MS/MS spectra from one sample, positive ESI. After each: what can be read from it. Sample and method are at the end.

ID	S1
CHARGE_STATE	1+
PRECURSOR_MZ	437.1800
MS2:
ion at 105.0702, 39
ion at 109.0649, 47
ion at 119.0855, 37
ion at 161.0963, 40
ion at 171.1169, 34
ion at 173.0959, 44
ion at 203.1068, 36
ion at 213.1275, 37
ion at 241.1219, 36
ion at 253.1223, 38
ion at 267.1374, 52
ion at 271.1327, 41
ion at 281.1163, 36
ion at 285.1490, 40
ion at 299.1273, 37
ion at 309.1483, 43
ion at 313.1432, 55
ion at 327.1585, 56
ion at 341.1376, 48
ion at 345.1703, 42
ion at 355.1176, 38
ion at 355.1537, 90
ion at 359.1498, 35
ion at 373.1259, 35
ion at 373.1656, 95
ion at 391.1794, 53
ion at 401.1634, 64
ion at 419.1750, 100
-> C22H29O9+; most likely C22H28O9 as [M+H]+. No structure assigned. Estimated probability 0.85. Retention 5.2 min.
Peak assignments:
m/z 105.0702 C8H9+
m/z 109.0649 C7H9O+
m/z 119.0855 C9H11+
m/z 161.0963 C11H13O+
m/z 171.1169 C13H15+
m/z 173.0959 C12H13O+
m/z 203.1068 C13H15O2+
m/z 213.1275 C15H17O+
m/z 241.1219 C16H17O2+
m/z 253.1223 C17H17O2+
m/z 267.1374 C18H19O2+
m/z 271.1327 C17H19O3+
m/z 285.1490 C18H21O3+
m/z 299.1273 C18H19O4+
m/z 309.1483 C20H21O3+
m/z 313.1432 C19H21O4+
m/z 327.1585 C20H23O4+
m/z 341.1376 C20H21O5+ loss of C2H8O4
m/z 345.1703 C20H25O5+ loss of C2H4O4
m/z 355.1176 C20H19O6+ loss of C2H10O3
m/z 355.1537 C21H23O5+ loss of CH6O4
m/z 359.1498 C20H23O6+ loss of C2H6O3
m/z 373.1656 C21H25O6+ loss of CH2O2 + H2O

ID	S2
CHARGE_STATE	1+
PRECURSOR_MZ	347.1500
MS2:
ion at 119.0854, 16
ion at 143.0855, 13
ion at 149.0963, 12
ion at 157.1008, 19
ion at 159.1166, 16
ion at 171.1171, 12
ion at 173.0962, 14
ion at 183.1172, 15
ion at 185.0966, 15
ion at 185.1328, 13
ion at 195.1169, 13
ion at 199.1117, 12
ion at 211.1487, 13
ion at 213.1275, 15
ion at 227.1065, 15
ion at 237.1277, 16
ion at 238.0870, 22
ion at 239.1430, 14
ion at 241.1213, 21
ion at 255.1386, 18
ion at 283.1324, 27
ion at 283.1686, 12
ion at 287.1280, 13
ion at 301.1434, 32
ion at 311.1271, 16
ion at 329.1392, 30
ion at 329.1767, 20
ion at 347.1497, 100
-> Reads as calcium adduct ion (CaC16H28O4Na+). Estimated probability 0.54. Retention 5.2 min.

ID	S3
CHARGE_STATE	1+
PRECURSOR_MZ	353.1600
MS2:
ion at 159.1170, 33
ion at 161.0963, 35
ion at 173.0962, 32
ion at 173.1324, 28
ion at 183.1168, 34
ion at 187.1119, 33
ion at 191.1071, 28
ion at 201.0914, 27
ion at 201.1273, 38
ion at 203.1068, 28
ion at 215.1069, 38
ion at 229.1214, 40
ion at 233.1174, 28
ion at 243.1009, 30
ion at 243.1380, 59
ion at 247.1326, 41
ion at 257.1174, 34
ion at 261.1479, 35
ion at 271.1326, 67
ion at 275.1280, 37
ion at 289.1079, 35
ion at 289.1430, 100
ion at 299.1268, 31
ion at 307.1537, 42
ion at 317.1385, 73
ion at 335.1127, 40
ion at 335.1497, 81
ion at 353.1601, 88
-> Tentative composition C18H25O7+. Estimated probability 0.83. Retention 5.3 min.
Peak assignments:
m/z 159.1170 C12H15+
m/z 161.0963 C11H13O+
m/z 173.0962 C12H13O+
m/z 173.1324 C13H17+
m/z 183.1168 C14H15+
m/z 187.1119 C13H15O+
m/z 191.1071 C12H15O2+
m/z 201.0914 C13H13O2+
m/z 201.1273 C14H17O+
m/z 203.1068 C13H15O2+
m/z 215.1069 C14H15O2+
m/z 229.1214 C15H17O2+
m/z 233.1174 C14H17O3+
m/z 243.1009 C15H15O3+
m/z 243.1380 C16H19O2+
m/z 247.1326 C15H19O3+
m/z 257.1174 C16H17O3+ loss of C2H8O4
m/z 261.1479 C16H21O3+ loss of C2H4O4
m/z 271.1326 C17H19O3+ loss of CH6O4
m/z 275.1280 C16H19O4+ loss of C2H6O3
m/z 289.1079 C16H17O5+ loss of C2H8O2
m/z 289.1430 C17H21O4+ loss of CH2O2 + H2O
m/z 299.1268 C18H19O4+ loss of 3 H2O
m/z 307.1537 C17H23O5+ loss of CH2O2
m/z 317.1385 C18H21O5+ loss of 2 H2O
m/z 335.1497 C18H23O6+ loss of H2O
m/z 353.1601 precursor

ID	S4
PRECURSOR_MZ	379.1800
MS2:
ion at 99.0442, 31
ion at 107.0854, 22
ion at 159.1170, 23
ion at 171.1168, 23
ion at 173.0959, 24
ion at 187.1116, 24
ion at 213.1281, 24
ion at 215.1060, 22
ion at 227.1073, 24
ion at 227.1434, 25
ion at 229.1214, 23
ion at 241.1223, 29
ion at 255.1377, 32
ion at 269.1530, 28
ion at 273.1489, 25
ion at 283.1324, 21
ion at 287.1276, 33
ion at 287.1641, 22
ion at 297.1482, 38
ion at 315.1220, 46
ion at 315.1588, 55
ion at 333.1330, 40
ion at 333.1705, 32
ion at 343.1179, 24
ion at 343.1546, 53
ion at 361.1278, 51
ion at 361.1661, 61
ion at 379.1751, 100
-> Reads as calcium adduct ion (CaC16H34NO4Cl+). Estimated probability 0.55. Retention 5.3 min.

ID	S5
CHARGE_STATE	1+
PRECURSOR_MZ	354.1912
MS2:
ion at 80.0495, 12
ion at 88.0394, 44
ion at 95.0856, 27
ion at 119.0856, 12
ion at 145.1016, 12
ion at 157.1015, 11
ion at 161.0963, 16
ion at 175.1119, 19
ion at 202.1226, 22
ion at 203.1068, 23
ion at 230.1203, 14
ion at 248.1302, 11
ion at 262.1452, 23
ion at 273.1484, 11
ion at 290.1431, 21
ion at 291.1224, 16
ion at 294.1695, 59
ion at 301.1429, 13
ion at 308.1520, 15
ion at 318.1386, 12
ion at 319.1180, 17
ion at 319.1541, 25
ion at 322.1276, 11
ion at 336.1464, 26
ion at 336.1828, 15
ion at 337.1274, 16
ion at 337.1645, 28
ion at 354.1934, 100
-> Precursor loses NH3 to 337.1645, H2O + NH3 to 319.1541, C2H4O2 to 294.1695. Tentative formulas, best first: C18H28NO6+, score 0.87. Under C18H28NO6+: assigned ions: 337.1645 C18H25O6+, 319.1541 C18H23O5+, 301.1429 C18H21O4+, 294.1695 C16H24NO4+, 291.1224 C16H19O5+, 273.1484 C17H21O3+, 203.1068 C13H15O2+, 202.1226 C13H16NO+, 175.1119 C12H15O+, 161.0963 C11H13O+, 157.1015 C12H13+, 119.0856 C9H11+, 95.0856 C7H11+. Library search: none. Retention 5.3 min.

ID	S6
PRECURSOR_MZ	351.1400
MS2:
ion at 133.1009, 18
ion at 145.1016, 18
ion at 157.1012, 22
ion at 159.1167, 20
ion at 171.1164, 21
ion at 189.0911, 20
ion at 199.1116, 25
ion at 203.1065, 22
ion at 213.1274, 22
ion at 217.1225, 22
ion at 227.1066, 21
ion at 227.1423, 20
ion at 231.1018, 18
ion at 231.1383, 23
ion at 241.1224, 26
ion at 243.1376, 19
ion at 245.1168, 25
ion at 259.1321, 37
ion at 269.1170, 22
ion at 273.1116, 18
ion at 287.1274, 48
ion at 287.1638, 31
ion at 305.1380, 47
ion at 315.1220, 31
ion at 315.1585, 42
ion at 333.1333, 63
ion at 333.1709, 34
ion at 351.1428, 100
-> By mass alone: 171.1164 C13H15+, 159.1167 C12H15+, 157.1012 C12H13+. No formula scored well. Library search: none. Retention 5.4 min.

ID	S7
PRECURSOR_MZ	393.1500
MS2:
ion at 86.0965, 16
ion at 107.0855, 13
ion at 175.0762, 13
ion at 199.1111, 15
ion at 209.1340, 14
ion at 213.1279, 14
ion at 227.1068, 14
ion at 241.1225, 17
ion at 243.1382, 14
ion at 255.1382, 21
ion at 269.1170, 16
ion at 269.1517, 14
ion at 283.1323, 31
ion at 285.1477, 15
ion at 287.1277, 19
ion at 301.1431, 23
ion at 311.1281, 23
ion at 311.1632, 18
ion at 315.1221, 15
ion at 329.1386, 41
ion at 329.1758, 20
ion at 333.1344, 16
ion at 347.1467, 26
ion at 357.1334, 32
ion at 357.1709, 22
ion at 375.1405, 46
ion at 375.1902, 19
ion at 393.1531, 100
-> Reads as calcium adduct ion (CaC15H31NO6S+). Estimated probability 0.52. Retention 5.4 min.

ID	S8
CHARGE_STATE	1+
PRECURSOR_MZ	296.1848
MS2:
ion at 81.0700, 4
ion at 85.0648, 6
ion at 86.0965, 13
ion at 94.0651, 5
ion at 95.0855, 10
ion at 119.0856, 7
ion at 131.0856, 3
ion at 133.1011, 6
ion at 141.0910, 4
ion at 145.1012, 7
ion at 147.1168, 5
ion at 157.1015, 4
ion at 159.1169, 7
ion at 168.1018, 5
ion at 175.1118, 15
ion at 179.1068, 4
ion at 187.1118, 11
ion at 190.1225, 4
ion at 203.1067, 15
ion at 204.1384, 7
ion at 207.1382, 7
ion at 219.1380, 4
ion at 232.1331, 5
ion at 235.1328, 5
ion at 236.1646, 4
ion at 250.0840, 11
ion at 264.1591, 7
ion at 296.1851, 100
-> Tentative composition C16H26NO4+. This spectrum alone may not be enough to confirm it. Estimated probability 0.53. Retention 5.4 min.
Peak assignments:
m/z 81.0700 C6H9+
m/z 85.0648 C5H9O+
m/z 95.0855 C7H11+
m/z 119.0856 C9H11+
m/z 131.0856 C10H11+
m/z 141.0910 C8H13O2+
m/z 147.1168 C11H15+
m/z 157.1015 C12H13+
m/z 159.1169 C12H15+
m/z 168.1018 C9H14NO2+
m/z 175.1118 C12H15O+
m/z 179.1068 C11H15O2+
m/z 187.1118 C13H15O+
m/z 190.1225 C12H16NO+
m/z 203.1067 C13H15O2+ loss of C3H11NO2
m/z 204.1384 C13H18NO+ loss of C3H8O3
m/z 207.1382 C13H19O2+ loss of C3H7NO2
m/z 219.1380 C14H19O2+ loss of C2H7NO2
m/z 232.1331 C14H18NO2+ loss of C2H8O2
m/z 235.1328 C14H19O3+ loss of C2H7NO
m/z 236.1646 C14H22NO2+ loss of C2H4O2
m/z 264.1591 C15H22NO3+ loss of CH4O
m/z 296.1851 precursor

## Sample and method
Source given for the study: environmental samples
MS platform: Q Exactive
Material: seawater dissolved organic matter
Method: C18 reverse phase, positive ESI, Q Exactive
Latitude and longitude as deposited: 34.85 N, 121.57 W
Extract: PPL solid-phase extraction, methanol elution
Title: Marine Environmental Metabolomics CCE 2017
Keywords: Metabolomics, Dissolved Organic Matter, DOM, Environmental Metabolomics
